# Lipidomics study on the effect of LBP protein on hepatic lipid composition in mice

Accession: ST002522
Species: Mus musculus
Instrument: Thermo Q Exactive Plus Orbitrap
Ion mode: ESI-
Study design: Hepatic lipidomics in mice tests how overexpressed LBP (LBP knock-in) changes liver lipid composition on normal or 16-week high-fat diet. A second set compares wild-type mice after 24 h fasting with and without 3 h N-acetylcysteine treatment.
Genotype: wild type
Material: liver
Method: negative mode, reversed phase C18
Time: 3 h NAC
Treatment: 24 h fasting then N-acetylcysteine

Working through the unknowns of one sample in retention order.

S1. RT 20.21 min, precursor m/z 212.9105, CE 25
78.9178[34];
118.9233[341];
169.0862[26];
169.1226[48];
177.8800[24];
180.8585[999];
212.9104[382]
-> Likely inorganic or metal-containing ion. The spectrum may be mixed.

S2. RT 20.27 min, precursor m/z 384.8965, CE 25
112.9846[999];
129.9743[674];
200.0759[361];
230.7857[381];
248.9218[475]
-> Likely inorganic or metal-containing ion.

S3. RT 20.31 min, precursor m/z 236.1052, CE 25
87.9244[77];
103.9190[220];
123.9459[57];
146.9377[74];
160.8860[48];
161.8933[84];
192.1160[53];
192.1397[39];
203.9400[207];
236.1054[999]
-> Likely inorganic or metal-containing ion.
